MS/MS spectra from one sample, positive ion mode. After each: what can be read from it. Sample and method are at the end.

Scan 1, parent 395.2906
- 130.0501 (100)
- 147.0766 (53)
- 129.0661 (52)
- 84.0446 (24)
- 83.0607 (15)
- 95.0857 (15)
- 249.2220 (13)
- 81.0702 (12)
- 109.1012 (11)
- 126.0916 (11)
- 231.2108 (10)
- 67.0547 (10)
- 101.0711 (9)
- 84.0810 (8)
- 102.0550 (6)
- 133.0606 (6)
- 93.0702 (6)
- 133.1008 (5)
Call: Ion C22H39N2O4+, likely [M+H]+ of C22H38N2O4; structure open. Class: Carboxylic acids and derivatives. Estimated probability 0.89. RT 5.3 min.
Peaks: m/z 67.0547 C5H7+; m/z 81.0702 C6H9+; m/z 83.0607 C4H7N2+; m/z 84.0446 C4H6NO+; m/z 84.0810 C5H10N+; m/z 93.0702 C7H9+; m/z 95.0857 C7H11+; m/z 101.0711 C4H9N2O+; m/z 102.0550 C4H8NO2+; m/z 109.1012 C8H13+; m/z 126.0916 C7H12NO+; m/z 129.0661 C5H9N2O2+; m/z 130.0501 C5H8NO3+; m/z 133.0606 C4H9N2O3+; m/z 133.1008 C10H13+; m/z 147.0766 C5H11N2O3+; m/z 231.2108 C17H27+; m/z 249.2220 C17H29O+

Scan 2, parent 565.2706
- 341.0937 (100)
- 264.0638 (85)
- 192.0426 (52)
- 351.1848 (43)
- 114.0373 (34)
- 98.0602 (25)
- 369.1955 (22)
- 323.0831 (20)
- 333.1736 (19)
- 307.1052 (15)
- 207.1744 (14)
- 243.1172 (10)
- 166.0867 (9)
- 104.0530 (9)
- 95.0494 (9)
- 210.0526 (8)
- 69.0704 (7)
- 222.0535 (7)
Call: By mass alone: 166.0867 C9H12NO2+, 98.0602 C5H8NO+, 95.0494 C6H7O+, 69.0704 C5H9+. RT 5.5 min.

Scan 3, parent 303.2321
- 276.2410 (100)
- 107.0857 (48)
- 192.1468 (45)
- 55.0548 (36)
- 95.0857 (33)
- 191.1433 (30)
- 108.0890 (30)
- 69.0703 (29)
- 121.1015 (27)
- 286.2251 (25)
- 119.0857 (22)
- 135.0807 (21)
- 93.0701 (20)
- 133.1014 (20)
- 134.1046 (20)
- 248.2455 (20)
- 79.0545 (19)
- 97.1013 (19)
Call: Composition C20H31O2+; not identified further. Estimated probability 1.00. RT 5.5 min.
Peaks: m/z 55.0548 C4H7+; m/z 69.0703 C5H9+; m/z 79.0545 C6H7+; m/z 93.0701 C7H9+; m/z 95.0857 C7H11+; m/z 97.1013 C7H13+; m/z 107.0857 C8H11+; m/z 119.0857 C9H11+; m/z 121.1015 C9H13+; m/z 133.1014 C10H13+; m/z 135.0807 C9H11O+; m/z 191.1433 C13H19O+

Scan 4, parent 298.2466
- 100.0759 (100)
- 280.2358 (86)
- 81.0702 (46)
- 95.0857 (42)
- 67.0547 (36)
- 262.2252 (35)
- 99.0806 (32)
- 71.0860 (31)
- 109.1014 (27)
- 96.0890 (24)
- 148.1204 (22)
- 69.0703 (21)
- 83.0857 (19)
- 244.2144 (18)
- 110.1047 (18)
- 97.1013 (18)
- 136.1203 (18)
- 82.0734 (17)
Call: Losses from the precursor: H2O to 280.2358, 2 H2O to 262.2252, 3 H2O to 244.2144. By mass alone: 97.1013 C7H13+, 95.0857 C7H11+, 83.0857 C6H11+, 81.0702 C6H9+, 71.0860 C5H11+, 69.0703 C5H9+, 67.0547 C5H7+. RT 5.5 min.

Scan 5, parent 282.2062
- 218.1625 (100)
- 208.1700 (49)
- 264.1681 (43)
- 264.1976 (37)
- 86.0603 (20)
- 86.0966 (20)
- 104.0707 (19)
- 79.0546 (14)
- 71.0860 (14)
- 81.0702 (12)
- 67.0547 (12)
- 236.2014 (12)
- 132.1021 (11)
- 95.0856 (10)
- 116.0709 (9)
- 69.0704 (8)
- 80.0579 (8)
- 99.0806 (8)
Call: Ion formula probably C16H28NO3+. Estimated probability 0.80. RT 5.6 min.
Peaks: m/z 67.0547 C5H7+; m/z 69.0704 C5H9+; m/z 71.0860 C5H11+; m/z 79.0546 C6H7+; m/z 81.0702 C6H9+; m/z 86.0603 C4H8NO+; m/z 86.0966 C5H12N+; m/z 95.0856 C7H11+; m/z 99.0806 C6H11O+; m/z 104.0707 C4H10NO2+; m/z 116.0709 C5H10NO2+; m/z 132.1021 C6H14NO2+; m/z 208.1700 C13H22NO+ (C3H6O2 lost); m/z 236.2014 C15H26NO+ (CH2O2 lost)

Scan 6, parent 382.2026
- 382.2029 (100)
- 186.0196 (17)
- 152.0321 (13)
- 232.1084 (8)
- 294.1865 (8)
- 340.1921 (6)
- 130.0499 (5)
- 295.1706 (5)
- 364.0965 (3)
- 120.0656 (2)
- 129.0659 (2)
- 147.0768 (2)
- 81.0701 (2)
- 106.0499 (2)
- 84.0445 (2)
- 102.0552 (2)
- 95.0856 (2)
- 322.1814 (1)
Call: Ion formula probably C18H33NNaO4S+. Estimated probability 0.57. RT 5.9 min.
Peaks: m/z 81.0701 C6H9+; m/z 84.0445 C4H6NO+; m/z 95.0856 C7H11+; m/z 102.0552 C4H8NO2+; m/z 106.0499 C3H8NO3+; m/z 120.0656 C4H10NO3+; m/z 130.0499 C5H8NO3+; m/z 152.0321 C5H7NNaO3+; m/z 294.1865 C15H29NNaOS+ (C3H4O3 lost); m/z 295.1706 C15H28NaO2S+ (C3H5NO2 lost); m/z 322.1814 C16H29NNaO2S+ (C2H4O2 lost); m/z 340.1921 C16H31NNaO3S+ (C2H2O lost); m/z 382.2029 C18H33NNaO4S+ (precursor)

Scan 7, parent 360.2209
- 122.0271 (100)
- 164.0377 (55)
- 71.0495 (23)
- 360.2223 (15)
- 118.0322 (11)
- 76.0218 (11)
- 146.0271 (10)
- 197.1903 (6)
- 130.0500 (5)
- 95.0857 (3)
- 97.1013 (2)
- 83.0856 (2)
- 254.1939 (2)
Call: Ion formula probably C18H34NO4S+. Class: Carboxylic acids and derivatives. Estimated probability 0.84. RT 5.9 min.
Peaks: m/z 71.0495 C4H7O+; m/z 76.0218 C2H6NS+; m/z 118.0322 C4H8NOS+; m/z 122.0271 C3H8NO2S+; m/z 130.0500 C5H8NO3+; m/z 146.0271 C5H8NO2S+; m/z 164.0377 C5H10NO3S+; m/z 197.1903 C13H25O+; m/z 360.2223 C18H34NO4S+ (precursor)

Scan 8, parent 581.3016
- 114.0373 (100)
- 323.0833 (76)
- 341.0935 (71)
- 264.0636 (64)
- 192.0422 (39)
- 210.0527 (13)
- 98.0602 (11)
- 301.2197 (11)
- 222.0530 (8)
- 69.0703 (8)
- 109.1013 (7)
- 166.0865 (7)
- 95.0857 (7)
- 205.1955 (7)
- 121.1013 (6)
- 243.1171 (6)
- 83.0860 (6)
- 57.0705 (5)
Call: By mass alone: 166.0865 C9H12NO2+, 121.1013 C9H13+, 109.1013 C8H13+, 98.0602 C5H8NO+, 95.0857 C7H11+, 83.0860 C6H11+, 69.0703 C5H9+. RT 6.0 min.

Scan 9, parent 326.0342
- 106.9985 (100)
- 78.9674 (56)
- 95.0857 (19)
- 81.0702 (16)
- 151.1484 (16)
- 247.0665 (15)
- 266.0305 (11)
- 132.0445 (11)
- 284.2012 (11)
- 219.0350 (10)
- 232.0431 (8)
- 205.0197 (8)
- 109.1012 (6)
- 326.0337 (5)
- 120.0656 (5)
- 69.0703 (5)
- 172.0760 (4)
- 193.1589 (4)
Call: By mass alone: 120.0656 C4H10NO3+, 109.1012 C8H13+, 95.0857 C7H11+, 81.0702 C6H9+. RT 6.0 min.

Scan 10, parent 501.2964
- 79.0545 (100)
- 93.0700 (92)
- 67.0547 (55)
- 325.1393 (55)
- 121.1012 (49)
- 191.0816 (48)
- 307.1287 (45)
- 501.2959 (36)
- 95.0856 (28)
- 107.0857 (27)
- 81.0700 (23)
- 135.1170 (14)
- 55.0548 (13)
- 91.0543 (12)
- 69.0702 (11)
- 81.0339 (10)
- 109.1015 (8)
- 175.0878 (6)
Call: Ion formula probably C28H41N2O6+. Estimated probability 0.76. RT 6.1 min.
Peaks: m/z 55.0548 C4H7+; m/z 67.0547 C5H7+; m/z 69.0702 C5H9+; m/z 79.0545 C6H7+; m/z 81.0339 C5H5O+; m/z 81.0700 C6H9+; m/z 91.0543 C7H7+; m/z 93.0700 C7H9+; m/z 95.0856 C7H11+; m/z 107.0857 C8H11+; m/z 109.1015 C8H13+; m/z 121.1012 C9H13+; m/z 135.1170 C10H15+; m/z 175.0878 C10H11N2O+; m/z 191.0816 C10H11N2O2+; m/z 307.1287 C15H19N2O5+; m/z 325.1393 C15H21N2O6+; m/z 501.2959 C28H41N2O6+ (precursor)

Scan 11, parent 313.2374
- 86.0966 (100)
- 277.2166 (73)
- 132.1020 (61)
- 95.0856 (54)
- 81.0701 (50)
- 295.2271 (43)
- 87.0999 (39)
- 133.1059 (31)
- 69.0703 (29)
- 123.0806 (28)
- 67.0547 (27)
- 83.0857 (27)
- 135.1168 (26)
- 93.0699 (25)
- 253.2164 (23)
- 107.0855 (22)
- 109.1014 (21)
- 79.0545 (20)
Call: Losses from the precursor: H2O to 295.2271, 2 H2O to 277.2166, C2H4O2 to 253.2164. By mass alone: 135.1168 C10H15+, 123.0806 C8H11O+, 109.1014 C8H13+, 107.0855 C8H11+, 95.0856 C7H11+, 93.0699 C7H9+, 86.0966 C5H12N+, 83.0857 C6H11+, 81.0701 C6H9+, 79.0545 C6H7+, 69.0703 C5H9+, 67.0547 C5H7+. Often a marker: 86.0966 (leucine or isoleucine immonium); isomers are possible. RT 6.3 min.

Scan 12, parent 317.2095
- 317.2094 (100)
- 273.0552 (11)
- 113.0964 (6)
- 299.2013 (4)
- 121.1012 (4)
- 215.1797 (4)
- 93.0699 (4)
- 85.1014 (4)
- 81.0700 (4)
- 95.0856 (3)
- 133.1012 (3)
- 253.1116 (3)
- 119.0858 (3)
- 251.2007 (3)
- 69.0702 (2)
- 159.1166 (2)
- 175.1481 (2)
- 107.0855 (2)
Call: By mass alone: 159.1166 C12H15+, 133.1012 C10H13+, 121.1012 C9H13+, 119.0858 C9H11+, 113.0964 C7H13O+, 107.0855 C8H11+, 95.0856 C7H11+, 93.0699 C7H9+, 85.1014 C6H13+, 81.0700 C6H9+, 69.0702 C5H9+. RT 6.4 min.

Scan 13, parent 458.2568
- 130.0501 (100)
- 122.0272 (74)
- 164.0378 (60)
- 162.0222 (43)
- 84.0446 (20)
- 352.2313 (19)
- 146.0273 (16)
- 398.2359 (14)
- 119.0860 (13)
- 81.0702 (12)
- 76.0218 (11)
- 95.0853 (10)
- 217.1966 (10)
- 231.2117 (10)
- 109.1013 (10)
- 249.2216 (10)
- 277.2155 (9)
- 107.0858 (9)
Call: Ion formula probably C23H40NO6S+. Class: Carboxylic acids and derivatives. Estimated probability 0.61. RT 6.5 min.
Peaks: m/z 76.0218 C2H6NS+; m/z 81.0702 C6H9+; m/z 84.0446 C4H6NO+; m/z 95.0853 C7H11+; m/z 107.0858 C8H11+; m/z 109.1013 C8H13+; m/z 119.0860 C9H11+; m/z 122.0272 C3H8NO2S+; m/z 130.0501 C5H8NO3+; m/z 146.0273 C5H8NO2S+; m/z 162.0222 C5H8NO3S+; m/z 164.0378 C5H10NO3S+; m/z 231.2117 C17H27+; m/z 249.2216 C17H29O+; m/z 352.2313 C20H34NO2S+; m/z 398.2359 C21H36NO4S+ (C2H4O2 lost)

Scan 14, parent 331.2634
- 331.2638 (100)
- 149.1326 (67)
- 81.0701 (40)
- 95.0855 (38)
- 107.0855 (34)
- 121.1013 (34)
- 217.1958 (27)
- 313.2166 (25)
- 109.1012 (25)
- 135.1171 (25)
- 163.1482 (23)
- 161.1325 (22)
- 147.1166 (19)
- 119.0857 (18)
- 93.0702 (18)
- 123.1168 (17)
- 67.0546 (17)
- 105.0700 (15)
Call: A weak lead: FA 22:4;O, C22H36O3, [M+H-H2O]+. Estimated probability 0.80. RT 6.5 min.
Peaks: m/z 67.0546 C5H7+; m/z 81.0701 C6H9+; m/z 93.0702 C7H9+; m/z 95.0855 C7H11+; m/z 105.0700 C8H9+; m/z 107.0855 C8H11+; m/z 109.1012 C8H13+; m/z 119.0857 C9H11+; m/z 121.1013 C9H13+; m/z 123.1168 C9H15+; m/z 135.1171 C10H15+; m/z 147.1166 C11H15+; m/z 149.1326 C11H17+; m/z 161.1325 C12H17+; m/z 163.1482 C12H19+; m/z 217.1958 C16H25+; m/z 331.2638 C22H35O2+ (precursor)

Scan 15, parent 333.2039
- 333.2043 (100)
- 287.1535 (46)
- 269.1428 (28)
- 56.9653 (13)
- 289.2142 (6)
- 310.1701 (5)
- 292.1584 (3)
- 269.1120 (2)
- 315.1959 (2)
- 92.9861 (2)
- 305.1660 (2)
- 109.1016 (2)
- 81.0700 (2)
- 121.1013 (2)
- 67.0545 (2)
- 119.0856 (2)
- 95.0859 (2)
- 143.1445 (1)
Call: Ion formula probably C18H30NaO4+. The call may need more than this one scan. RT 6.6 min.

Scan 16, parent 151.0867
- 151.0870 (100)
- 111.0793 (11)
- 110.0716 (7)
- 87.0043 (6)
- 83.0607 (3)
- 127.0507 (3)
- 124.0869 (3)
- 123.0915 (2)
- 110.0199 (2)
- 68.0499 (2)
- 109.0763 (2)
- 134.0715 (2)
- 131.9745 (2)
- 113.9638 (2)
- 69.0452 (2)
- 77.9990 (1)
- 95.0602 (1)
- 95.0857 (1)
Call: Ion formula probably C8H11N2O+. RT 9.1 min.

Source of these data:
Species named by the depositors: Bacteria
MS platform: Q Exactive
Strain: JB182
Treatment: iron added
Dataset: Cheese culture extracts 20190516
Accession: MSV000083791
